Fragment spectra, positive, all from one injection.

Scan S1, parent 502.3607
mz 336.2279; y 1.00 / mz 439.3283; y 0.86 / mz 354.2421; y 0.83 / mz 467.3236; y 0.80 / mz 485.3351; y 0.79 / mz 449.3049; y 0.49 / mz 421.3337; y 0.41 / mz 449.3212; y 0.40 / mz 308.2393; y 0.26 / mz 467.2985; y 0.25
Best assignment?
Precursor loses NH3 to 485.3351, H2O + NH3 to 467.3236. Best ion formula, uncertain: C24H48N5O6+. Another ion of the same compound would help confirm this. (p = 0.53). Retention 6.4 min.

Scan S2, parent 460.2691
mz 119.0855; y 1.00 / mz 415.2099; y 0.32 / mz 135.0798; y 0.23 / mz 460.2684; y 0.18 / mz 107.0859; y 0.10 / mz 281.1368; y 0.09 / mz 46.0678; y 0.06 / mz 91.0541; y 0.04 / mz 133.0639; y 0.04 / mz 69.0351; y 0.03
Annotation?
Precursor loses C2H7N to 415.2099. Small ions: 107.0859 C8H11+. Tentative formulas, best first: C26H38NO6+ 0.43. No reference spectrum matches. Retention 6.1 min.

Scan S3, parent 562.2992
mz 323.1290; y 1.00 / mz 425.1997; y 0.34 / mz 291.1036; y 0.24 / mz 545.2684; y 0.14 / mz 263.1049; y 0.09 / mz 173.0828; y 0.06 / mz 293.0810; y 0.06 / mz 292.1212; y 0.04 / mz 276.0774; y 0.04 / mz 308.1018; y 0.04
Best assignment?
Best ion formula, uncertain: C30H44NO9+. Some main peaks are unassigned, so the spectrum may be mixed. Retention 6.3 min.

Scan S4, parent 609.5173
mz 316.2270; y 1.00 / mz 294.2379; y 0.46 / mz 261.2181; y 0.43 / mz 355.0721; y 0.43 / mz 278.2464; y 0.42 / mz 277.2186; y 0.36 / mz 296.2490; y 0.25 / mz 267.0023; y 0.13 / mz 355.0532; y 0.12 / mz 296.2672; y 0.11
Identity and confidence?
No confident formula. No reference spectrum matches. Retention 6.4 min.

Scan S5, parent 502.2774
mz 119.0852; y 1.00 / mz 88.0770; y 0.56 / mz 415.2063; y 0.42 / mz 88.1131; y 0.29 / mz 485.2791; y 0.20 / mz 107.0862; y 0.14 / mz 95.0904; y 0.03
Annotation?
Small ions: 107.0862 C8H11+, 88.1131 C5H14N+, 88.0770 C4H10NO+. Tentative formulas, best first: C26H41NNaO7+ 0.23. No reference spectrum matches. Retention 6.0 min.

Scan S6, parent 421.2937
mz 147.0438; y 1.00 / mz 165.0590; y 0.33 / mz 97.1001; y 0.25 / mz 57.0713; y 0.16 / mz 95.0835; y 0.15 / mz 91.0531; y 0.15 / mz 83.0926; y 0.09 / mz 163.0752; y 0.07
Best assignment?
Best ion formula, uncertain: C25H41O5+. (p = 0.73). Retention 6.3 min.
Chance of each structure for C25H40O5 [M+H]+: O=C(C=Cc1ccc(O)cc1)OC(CCCCCCO)CCCCCCCCCO (0.20) | other (0.80)

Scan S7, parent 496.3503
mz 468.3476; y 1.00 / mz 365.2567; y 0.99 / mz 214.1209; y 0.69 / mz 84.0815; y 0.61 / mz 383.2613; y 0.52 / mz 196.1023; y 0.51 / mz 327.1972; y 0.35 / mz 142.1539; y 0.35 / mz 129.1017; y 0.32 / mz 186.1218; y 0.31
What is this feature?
Small ions: 84.0815 C5H10N+. No confident formula. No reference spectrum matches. Retention 6.3 min.

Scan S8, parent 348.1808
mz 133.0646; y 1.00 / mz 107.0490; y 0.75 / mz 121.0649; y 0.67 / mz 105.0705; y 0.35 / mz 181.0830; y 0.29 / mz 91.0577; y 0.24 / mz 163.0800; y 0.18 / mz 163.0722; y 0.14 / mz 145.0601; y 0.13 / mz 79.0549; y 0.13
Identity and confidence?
Assigned ions: 133.0646 C9H9O+, 107.0490 C7H7O+. C19H26NO5+; most likely C19H22O5 as [M+NH4]+. No structure assigned. (p = 0.89). Retention 6.1 min.
Chance of each structure for C19H22O5 [M+NH4]+: OCC(O)COc1ccc(Cc2ccc(OCC3CO3)cc2)cc1 (0.10) | other (0.90)

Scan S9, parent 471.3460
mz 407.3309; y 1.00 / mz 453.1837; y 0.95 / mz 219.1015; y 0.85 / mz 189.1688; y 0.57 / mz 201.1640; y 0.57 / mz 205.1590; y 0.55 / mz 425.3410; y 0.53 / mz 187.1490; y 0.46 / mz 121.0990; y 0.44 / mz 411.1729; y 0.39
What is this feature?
Precursor loses CH2O2 to 425.3410, CH2O2 + H2O to 407.3309. Composition C30H47O4+; not identified further. Possibly formed in the source. Retention 6.3 min.

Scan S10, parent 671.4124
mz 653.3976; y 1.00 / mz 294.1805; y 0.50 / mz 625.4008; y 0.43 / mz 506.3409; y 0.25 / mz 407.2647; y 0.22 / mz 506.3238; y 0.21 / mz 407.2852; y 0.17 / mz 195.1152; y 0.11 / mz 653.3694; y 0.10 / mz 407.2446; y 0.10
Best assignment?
Best ion formula, uncertain: C35H55N6O7+. A better scan would help confirm this. (p = 0.79). Retention 6.2 min.

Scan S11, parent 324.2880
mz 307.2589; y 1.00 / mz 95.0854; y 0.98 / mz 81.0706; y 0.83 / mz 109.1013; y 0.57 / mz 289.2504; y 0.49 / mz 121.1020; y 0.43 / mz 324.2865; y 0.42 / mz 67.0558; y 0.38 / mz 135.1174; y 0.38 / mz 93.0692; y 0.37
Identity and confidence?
Precursor loses H2O + NH3 to 289.2504. Composition C20H38NO2+; not identified further. (p = 1.00). Retention 6.1 min.

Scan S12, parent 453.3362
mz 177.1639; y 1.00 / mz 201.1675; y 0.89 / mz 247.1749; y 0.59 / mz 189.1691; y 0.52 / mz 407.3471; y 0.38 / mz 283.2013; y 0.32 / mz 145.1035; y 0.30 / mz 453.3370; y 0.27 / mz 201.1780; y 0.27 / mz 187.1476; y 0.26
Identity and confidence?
Best ion formula, uncertain: C30H45O3+. A better scan would help confirm this. Some main peaks are unassigned, so the spectrum may be mixed. Retention 6.3 min.

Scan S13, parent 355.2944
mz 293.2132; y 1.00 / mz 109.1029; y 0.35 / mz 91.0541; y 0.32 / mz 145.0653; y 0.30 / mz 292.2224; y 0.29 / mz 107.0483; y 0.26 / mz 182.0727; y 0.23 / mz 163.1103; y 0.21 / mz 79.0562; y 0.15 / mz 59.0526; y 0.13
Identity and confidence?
Best ion formula, uncertain: C20H39N2O3+. Another ion of the same compound would help confirm this. Retention 6.2 min.

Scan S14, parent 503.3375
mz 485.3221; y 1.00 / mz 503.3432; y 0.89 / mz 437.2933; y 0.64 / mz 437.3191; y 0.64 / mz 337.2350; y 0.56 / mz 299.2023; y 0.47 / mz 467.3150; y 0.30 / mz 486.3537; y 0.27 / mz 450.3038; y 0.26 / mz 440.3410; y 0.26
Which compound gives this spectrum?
Precursor loses 2 H2O to 467.3150. No confident formula. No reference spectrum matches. Retention 6.4 min.

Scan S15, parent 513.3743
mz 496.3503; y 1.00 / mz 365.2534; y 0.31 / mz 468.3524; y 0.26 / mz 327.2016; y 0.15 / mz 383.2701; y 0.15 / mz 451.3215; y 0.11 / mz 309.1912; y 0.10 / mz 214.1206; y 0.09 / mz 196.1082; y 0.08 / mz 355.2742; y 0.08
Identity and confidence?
Precursor loses NH3 to 496.3503, CH3NO to 468.3524. Best ion formula, uncertain: C25H49N6O5+. (p = 0.58). Retention 6.3 min.

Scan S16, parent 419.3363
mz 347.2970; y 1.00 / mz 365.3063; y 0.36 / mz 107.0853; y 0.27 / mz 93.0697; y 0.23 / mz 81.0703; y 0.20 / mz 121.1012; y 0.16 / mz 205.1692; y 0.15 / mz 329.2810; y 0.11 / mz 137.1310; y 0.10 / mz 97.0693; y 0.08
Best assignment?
Precursor loses 3 H2O to 365.3063. Fragments: 365.3063 C23H41O3+, 347.2970 C23H39O2+. Best ion formula, uncertain: C23H47O6+. (p = 0.81). Retention 6.3 min.
Chance of each structure for C23H46O6 [M+H]+: CCC(O)CC(O)C1CCCC(C(O)CCC(C)O)CCCC(C(O)C(C)O)C1 (0.18) | other (0.82)

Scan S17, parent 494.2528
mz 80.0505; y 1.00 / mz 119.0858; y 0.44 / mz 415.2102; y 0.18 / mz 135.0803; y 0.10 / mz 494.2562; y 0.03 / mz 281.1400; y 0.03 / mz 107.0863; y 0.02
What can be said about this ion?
Small ions: 119.0858 C9H11+, 80.0505 C5H6N+. Tentative formulas, best first: C29H36NO6+ 0.40. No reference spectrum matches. Retention 6.0 min.

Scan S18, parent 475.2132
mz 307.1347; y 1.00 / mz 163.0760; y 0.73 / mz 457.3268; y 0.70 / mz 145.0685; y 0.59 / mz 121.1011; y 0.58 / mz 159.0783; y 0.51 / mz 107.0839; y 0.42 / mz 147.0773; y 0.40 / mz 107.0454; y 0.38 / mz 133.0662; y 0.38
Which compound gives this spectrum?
Best ion formula, uncertain: C29H31O6+. Another ion of the same compound would help confirm this. Retention 6.2 min.

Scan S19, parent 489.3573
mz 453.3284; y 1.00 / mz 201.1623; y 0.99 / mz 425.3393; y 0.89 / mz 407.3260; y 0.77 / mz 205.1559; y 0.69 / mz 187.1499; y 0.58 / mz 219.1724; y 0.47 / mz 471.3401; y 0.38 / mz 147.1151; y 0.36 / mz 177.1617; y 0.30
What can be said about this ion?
Precursor loses CH2O2 + H2O to 425.3393. Composition C30H49O5+; not identified further. Another ion of the same compound would help confirm this. (p = 0.90). Retention 6.3 min.

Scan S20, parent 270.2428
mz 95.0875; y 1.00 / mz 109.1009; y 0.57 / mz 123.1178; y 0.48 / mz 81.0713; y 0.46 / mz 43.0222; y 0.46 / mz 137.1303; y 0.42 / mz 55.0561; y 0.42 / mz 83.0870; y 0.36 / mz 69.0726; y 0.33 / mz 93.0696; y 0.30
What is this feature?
Composition C16H32NO2+; not identified further. A better scan would help confirm this. Some main peaks are unassigned, so the spectrum may be mixed. Retention 6.1 min.

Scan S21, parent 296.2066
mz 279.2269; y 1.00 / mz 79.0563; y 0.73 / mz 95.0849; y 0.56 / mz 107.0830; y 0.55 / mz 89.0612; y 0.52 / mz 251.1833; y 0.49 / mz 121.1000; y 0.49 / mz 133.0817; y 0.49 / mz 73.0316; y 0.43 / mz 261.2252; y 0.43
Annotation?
Small ions: 89.0612 C4H9O2+. No confident formula. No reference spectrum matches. Retention 6.3 min.

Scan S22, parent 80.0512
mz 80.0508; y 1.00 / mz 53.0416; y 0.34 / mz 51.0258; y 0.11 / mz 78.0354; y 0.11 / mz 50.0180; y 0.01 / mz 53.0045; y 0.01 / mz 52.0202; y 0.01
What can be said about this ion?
Composition C5H6N+; not identified further. Retention 6.1 min.

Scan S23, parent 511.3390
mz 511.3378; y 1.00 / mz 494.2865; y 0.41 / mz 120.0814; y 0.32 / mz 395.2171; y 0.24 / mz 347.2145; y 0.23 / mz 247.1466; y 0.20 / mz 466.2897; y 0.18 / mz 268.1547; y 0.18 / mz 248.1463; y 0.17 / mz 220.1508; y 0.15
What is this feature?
Small ions: 120.0814 C8H10N+. No confident formula. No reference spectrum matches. Retention 6.3 min.

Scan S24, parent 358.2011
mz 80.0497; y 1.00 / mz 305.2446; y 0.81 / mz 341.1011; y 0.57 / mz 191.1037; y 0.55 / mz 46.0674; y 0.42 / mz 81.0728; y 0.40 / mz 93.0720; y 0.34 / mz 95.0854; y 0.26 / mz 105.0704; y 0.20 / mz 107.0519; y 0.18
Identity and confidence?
Best ion formula, uncertain: C21H28NO4+. A better scan would help confirm this. Some main peaks are unassigned, so the spectrum may be mixed. Retention 6.1 min.

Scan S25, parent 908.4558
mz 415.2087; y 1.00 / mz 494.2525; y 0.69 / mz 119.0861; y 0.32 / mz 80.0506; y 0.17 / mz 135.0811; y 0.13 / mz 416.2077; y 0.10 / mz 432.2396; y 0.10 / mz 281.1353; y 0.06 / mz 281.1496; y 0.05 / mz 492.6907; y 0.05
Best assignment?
Small ions: 119.0861 C9H11+, 80.0506 C5H6N+. No confident formula. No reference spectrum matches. Retention 6.0 min.

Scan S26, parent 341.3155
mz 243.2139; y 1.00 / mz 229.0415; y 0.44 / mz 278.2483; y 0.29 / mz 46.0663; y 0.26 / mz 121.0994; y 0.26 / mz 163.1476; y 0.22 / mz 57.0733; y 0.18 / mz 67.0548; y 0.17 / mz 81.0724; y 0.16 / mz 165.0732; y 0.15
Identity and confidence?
Best ion formula, uncertain: C20H41N2O2+. Another ion of the same compound would help confirm this. Retention 6.4 min.

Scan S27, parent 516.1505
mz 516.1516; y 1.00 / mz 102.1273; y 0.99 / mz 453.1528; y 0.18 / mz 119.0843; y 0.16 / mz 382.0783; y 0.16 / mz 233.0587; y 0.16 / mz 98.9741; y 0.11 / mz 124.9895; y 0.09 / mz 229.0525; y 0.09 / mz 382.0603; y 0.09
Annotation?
Small ions: 102.1273 C6H16N+. No confident formula. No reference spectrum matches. Retention 6.0 min.

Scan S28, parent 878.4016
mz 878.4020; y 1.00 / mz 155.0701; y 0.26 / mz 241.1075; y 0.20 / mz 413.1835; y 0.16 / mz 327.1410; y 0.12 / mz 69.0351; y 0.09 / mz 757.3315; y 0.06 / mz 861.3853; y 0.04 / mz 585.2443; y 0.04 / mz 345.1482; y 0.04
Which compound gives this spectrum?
Best ion formula, uncertain: C40H64NO20+. (p = 0.80). Retention 6.3 min.

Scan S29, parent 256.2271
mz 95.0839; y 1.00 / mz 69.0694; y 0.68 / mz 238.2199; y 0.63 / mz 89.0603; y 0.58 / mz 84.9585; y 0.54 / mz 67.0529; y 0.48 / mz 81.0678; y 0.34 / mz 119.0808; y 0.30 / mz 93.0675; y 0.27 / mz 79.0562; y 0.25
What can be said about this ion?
Composition C15H30NO2+; not identified further. Some main peaks are unassigned, so the spectrum may be mixed. Retention 6.1 min.

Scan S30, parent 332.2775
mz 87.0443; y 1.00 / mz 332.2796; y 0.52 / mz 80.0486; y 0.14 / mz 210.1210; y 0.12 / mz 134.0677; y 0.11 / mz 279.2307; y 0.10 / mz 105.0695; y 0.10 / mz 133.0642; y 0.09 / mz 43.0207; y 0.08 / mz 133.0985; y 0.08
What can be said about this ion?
Best ion formula, uncertain: C18H38NO4+. A better scan would help confirm this. (p = 0.73). Retention 6.1 min.

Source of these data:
Source given for the study: unidentified soil organisms
Mass spectrometer: TripleTOF 5600
Sample metadata: method: positive mode, TripleTOF 5600; material: soil
Data set: Nitrogen deposition soil samples
Repository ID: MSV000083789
